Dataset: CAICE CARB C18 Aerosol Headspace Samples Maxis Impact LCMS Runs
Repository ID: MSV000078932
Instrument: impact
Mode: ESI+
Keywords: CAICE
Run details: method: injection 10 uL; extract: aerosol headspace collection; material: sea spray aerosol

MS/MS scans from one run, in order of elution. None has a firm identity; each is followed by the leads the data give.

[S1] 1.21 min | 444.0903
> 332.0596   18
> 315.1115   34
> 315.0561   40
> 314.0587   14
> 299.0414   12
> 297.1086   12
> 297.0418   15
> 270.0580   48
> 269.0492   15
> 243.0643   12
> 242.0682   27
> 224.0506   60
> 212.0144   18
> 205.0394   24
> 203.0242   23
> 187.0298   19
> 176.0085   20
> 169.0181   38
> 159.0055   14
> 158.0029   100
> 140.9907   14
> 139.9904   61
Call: Ranked ion formulas (unconfirmed): C17H22N3O7S2+, score 0.08. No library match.

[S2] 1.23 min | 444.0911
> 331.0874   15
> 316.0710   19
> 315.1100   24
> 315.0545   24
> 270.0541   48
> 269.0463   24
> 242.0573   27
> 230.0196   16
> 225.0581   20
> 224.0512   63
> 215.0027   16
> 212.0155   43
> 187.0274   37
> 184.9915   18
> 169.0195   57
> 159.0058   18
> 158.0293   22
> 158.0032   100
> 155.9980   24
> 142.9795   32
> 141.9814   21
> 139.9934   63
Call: Ranked ion formulas (unconfirmed): C18H22NO10S+, score 0.25. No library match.

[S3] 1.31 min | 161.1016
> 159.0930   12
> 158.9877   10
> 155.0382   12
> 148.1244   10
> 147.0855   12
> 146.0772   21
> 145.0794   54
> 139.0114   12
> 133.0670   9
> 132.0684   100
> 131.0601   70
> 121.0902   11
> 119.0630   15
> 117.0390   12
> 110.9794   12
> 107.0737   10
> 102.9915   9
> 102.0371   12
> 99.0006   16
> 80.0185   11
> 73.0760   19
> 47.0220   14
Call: By mass alone: 73.0760 C3H9N2+. No formula scored well. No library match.

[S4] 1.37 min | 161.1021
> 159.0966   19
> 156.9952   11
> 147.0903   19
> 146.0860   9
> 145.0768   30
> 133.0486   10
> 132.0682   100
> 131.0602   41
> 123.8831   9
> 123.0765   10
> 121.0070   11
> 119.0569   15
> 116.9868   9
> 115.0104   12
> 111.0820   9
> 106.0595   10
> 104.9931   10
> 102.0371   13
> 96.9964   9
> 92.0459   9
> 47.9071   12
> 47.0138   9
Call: Neutral losses: C3H6 to 119.0569. No formula scored well. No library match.

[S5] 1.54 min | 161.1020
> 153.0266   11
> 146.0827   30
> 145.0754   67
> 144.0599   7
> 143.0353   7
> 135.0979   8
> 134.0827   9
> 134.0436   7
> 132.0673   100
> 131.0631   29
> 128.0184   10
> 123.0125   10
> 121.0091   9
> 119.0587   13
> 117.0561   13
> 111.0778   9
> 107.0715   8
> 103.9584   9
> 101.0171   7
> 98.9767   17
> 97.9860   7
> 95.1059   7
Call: No formula scored well. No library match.

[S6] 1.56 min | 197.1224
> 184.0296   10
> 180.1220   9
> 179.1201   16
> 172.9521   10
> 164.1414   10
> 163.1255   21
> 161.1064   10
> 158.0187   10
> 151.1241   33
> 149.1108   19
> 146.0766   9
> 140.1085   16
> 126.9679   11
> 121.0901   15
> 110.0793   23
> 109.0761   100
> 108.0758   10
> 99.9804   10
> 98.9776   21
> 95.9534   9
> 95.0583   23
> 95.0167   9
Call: No formula scored well. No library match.

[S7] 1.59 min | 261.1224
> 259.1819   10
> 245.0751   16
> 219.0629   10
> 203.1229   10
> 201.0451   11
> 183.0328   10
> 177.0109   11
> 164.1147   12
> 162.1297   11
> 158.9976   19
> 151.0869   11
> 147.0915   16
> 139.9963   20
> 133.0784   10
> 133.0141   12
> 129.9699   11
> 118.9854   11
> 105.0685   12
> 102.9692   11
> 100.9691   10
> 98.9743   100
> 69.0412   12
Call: Tentative composition C14H17N2O3+. This scan alone may not settle the call. Much of the strong signal is not assigned to this ion.

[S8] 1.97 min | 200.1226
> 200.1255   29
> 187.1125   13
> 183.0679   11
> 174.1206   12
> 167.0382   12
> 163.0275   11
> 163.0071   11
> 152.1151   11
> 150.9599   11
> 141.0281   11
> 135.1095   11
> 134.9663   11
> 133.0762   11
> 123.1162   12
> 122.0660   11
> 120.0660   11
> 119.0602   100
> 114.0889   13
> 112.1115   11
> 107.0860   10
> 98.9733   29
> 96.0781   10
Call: By mass alone: 112.1115 C7H14N+. No formula scored well. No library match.

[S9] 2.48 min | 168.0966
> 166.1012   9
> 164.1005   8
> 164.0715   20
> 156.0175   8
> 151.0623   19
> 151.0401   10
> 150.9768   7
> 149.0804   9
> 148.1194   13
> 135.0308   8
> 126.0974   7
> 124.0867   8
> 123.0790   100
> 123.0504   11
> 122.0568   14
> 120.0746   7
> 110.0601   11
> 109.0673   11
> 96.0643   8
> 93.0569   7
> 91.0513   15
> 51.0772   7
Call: Neutral losses: C2H6O to 122.0568. No formula scored well. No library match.

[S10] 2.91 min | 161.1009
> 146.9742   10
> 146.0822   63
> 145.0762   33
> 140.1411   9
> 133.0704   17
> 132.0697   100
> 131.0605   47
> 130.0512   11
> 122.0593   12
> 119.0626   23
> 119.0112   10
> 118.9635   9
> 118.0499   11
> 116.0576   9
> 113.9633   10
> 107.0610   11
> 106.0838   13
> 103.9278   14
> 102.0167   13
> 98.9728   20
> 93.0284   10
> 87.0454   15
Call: No formula scored well. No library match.

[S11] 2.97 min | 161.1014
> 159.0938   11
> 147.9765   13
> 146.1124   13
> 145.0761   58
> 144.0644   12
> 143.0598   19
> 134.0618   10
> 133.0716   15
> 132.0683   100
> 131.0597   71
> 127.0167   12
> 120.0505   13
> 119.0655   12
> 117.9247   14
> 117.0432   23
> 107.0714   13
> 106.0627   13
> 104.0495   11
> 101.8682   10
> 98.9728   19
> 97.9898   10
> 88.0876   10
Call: Neutral losses: 3 H2O to 107.0714. No formula scored well. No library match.

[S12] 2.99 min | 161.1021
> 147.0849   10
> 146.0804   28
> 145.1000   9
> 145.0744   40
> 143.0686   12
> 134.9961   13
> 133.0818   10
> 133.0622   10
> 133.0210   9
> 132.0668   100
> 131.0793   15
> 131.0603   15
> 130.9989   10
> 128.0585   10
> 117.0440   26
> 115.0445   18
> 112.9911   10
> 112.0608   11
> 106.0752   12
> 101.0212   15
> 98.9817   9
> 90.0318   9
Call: By mass alone: 146.0804 C6H12NO3+. No formula scored well. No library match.

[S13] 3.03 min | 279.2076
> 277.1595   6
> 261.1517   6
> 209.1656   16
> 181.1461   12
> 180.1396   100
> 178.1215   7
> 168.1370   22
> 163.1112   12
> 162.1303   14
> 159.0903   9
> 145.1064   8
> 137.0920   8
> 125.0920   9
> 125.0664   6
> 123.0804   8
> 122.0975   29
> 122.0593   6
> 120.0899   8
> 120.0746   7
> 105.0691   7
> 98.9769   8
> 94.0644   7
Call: By mass alone: 122.0975 C8H12N+. No formula scored well. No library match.

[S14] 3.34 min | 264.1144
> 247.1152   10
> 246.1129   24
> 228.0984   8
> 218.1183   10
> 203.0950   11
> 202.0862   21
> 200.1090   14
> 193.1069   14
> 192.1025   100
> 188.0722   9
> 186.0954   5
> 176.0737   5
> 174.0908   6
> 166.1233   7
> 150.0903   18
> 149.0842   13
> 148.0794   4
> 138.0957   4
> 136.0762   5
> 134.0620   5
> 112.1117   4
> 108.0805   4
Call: Ranked ion formulas (unconfirmed): C14H19NO2P+, score 0.47. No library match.

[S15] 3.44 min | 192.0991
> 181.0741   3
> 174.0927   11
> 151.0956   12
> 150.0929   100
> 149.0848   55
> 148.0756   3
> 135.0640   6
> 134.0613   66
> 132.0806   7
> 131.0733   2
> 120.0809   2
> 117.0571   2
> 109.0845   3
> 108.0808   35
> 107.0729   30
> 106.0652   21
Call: Ranked ion formulas (unconfirmed): C11H14NO2+, score 0.25. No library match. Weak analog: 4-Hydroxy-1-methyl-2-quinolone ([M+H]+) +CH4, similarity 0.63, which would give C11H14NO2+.

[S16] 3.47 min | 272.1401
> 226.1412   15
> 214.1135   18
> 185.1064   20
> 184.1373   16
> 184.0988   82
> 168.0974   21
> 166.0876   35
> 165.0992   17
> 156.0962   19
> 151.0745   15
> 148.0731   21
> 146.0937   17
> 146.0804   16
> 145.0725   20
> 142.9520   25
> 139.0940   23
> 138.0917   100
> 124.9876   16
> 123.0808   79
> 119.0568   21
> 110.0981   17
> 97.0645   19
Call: By mass alone: 110.0981 C7H12N+. No formula scored well. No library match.

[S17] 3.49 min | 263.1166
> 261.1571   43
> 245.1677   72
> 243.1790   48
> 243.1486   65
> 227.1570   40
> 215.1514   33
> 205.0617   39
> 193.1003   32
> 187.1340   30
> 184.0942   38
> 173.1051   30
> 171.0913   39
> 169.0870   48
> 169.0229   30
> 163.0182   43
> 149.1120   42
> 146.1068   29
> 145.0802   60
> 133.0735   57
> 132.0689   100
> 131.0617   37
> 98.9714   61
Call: No formula scored well. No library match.

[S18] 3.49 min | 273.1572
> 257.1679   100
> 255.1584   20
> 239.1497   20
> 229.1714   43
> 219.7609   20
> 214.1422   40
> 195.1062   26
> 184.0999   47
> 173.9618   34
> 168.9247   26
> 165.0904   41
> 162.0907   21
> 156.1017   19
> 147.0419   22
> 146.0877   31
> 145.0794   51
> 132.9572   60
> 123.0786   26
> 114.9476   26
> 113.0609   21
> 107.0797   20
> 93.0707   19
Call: By mass alone: 107.0797 C3H11N2O2+, 93.0707 C7H9+. No formula scored well. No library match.

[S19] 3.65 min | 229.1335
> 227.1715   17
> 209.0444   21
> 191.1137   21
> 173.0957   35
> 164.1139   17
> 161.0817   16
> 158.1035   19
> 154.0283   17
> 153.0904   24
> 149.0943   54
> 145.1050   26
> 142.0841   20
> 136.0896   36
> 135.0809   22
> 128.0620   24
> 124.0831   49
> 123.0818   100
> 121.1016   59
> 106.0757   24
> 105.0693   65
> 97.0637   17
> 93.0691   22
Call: Ranked ion formulas (unconfirmed): C14H17N2O+, score 0.55. Top candidate: [M+H]+ of C14H16N2O. Under C14H17N2O+: peaks explained: 173.0957 C12H13O+, 149.0943 C10H13O+, 135.0809 C9H11O+, 123.0818 C8H11O+, 121.1016 C9H13+, 105.0693 C8H9+, 97.0637 C6H9O+, 93.0691 C7H9+. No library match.

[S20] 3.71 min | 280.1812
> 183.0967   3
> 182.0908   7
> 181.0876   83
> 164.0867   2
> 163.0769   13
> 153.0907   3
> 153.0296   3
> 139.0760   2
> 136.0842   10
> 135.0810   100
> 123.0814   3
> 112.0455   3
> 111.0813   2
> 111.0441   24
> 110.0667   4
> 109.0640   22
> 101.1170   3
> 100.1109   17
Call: By mass alone: 100.1109 C6H14N+. Ranked ion formulas (unconfirmed): C18H22N3+, score 0.20. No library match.

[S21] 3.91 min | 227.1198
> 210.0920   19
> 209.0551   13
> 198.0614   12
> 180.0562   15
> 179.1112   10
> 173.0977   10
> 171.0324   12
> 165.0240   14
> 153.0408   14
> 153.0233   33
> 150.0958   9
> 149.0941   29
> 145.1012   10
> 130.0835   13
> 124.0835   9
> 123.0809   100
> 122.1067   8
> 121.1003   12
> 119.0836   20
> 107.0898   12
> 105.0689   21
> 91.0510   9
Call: Ranked ion formulas (unconfirmed): C11H19N2OS+, score 0.31. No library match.

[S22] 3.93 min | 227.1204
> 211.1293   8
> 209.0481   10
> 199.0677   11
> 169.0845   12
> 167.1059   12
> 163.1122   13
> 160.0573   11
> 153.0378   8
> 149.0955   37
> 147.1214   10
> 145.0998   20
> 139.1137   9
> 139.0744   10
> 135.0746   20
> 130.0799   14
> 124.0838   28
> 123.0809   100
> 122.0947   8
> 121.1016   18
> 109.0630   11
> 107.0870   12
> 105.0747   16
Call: By mass alone: 107.0870 C8H11+. Ranked ion formulas (unconfirmed): C11H19N2OS+, score 0.39. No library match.
